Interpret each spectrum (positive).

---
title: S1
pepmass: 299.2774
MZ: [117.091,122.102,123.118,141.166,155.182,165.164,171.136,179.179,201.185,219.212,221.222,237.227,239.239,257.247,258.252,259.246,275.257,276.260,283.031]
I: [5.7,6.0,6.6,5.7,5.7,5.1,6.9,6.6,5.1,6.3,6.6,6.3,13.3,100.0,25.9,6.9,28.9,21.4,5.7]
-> Ion formula probably C18H36NO2+. The selected precursor is its M+1 isotope peak. It comes off at 1.3 min.

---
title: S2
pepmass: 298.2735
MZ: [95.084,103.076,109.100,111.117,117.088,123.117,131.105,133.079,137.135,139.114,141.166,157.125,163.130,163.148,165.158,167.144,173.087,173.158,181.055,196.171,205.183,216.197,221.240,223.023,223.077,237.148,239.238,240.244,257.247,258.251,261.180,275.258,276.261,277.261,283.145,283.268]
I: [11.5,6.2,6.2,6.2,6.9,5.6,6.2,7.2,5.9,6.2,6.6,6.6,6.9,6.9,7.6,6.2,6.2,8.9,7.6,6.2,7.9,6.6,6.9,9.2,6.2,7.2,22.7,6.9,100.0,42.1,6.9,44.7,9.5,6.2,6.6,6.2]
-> Ion formula probably C18H36NO2+. A better scan would help confirm this. It comes off at 1.3 min.
Assigned peaks: 95.084 C7H11+; 103.076 C5H11O2+; 109.100 C8H13+; 111.117 C8H15+; 117.088 C6H13O2+; 123.117 C9H15+; 131.105 C7H15O2+; 163.148 C12H19+; 167.144 C11H19O+; 196.171 C12H22NO+; 216.197 C12H26NO2+; 239.238 C16H31O+; 257.247 C16H33O2+

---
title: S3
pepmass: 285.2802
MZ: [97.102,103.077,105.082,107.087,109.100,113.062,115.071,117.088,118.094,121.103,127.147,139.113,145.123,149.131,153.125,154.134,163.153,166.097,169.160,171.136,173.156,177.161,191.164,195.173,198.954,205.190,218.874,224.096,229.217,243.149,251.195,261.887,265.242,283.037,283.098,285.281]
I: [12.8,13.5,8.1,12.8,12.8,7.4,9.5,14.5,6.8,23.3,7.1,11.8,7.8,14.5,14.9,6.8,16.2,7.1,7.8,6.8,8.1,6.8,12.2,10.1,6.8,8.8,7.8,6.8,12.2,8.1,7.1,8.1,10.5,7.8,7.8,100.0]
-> Ion formula probably C18H37O2+. A better scan would help confirm this. It comes off at 1.3 min.

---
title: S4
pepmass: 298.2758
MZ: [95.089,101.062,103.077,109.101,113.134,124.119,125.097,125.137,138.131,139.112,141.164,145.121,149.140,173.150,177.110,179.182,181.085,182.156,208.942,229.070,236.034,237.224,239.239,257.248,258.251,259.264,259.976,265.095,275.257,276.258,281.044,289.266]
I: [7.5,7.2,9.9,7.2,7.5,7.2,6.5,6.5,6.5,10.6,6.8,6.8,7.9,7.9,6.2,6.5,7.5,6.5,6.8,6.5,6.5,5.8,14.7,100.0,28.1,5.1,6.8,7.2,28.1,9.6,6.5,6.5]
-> Ion formula probably C18H36NO2+. It comes off at 1.7 min.
Assigned peaks: 109.101 C8H13+; 139.112 C9H15O+; 141.164 C10H21+; 145.121 C8H17O2+; 257.248 C16H33O2+; 259.264 C16H35O2+

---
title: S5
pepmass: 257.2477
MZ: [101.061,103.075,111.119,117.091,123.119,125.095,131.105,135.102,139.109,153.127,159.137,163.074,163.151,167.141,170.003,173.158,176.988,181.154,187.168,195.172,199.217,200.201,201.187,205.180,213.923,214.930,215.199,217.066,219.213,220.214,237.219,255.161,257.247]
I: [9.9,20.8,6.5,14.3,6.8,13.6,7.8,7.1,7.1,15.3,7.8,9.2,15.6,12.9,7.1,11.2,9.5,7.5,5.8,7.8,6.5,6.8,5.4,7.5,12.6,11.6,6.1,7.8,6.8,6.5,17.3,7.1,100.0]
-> Composition C16H33O2+; not identified further. It comes off at 1.8 min.

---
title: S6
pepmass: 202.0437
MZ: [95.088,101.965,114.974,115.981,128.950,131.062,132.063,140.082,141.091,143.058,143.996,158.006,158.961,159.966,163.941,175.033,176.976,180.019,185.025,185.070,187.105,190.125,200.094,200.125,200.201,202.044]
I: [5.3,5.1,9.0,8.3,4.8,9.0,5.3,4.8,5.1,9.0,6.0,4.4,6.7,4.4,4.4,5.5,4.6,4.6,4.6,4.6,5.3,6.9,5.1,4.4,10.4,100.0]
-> Ion formula probably C10H8N3S+. It comes off at 2.1 min.

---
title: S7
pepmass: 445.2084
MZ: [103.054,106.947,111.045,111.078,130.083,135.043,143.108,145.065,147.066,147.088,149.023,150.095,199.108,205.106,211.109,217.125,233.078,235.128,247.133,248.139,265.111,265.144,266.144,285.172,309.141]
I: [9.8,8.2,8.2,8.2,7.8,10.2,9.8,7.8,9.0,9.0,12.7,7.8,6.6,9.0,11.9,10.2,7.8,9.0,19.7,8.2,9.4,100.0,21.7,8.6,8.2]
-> Ion C21H33O10+, likely [M+H]+ of C21H32O10; structure open. It comes off at 2.5 min.
Chance of each structure for C21H32O10 [M+H]+: dihydrophaseic acid 4-O-glucoside, CC(C=CC1(O)C2(C)COC1(C)CC(OC1OC(CO)C(O)C(O)C1O)C2)=CC(=O)O: 0.41; none of these: 0.59
Assigned peaks: 103.054 C8H7+; 111.045 C6H7O2+; 135.043 C8H7O2+; 143.108 C8H15O2+; 145.065 C10H9O+; 147.066 C6H11O4+; 149.023 C8H5O3+; 205.106 C9H17O5+; 211.109 C15H15O+; 233.078 C13H13O4+; 247.133 C15H19O3+; 265.144 C15H21O4+

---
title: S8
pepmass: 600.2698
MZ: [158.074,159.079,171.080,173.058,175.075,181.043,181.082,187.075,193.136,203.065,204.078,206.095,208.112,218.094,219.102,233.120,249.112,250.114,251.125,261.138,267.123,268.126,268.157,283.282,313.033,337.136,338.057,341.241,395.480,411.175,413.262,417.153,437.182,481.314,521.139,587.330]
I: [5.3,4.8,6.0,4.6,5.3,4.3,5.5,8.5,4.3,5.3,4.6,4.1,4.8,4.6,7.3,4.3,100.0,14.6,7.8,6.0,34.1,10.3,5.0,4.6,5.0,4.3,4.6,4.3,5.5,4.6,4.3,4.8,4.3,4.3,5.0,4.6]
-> [M+NH4]+ of C28H38O13; a weak lead is Lyoniresinol 9'-glucoside, COc1cc(C2c3c(cc(OC)c(O)c3OC)CC(CO)C2COC2OC(CO)C(O)C(O)C2O)cc(OC)c1O or something close to it. It comes off at 2.6 min.
Chance of each structure for C28H38O13 [M+NH4]+: Lyoniresinol 9'-glucoside, COc1cc(C2c3c(cc(OC)c(O)c3OC)CC(CO)C2COC2OC(CO)C(O)C(O)C2O)cc(OC)c1O: 0.54; Lyoniresinol 9-glucoside, COc1cc(C2c3c(cc(OC)c(O)c3OC)CC(COC3OC(CO)C(O)C(O)C3O)C2CO)cc(OC)c1O: 0.17; none of these: 0.29
Assigned peaks: 159.079 C11H11O+; 171.080 C12H11O+; 173.058 C11H9O2+; 175.075 C11H11O2+; 187.075 C12H11O2+; 204.078 C15H10N+; 206.095 C15H12N+; 208.112 C15H14N+; 218.094 C16H12N+; 219.102 C13H15O3+; 249.112 C14H17O4+; 251.125 C14H19O4+; 267.123 C14H19O5+; 313.033 C16H9O7+; 413.262 C26H37O4+

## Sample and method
Organism: Homo sapiens
MS platform: maXis
Sample metadata: material: skin swab
Data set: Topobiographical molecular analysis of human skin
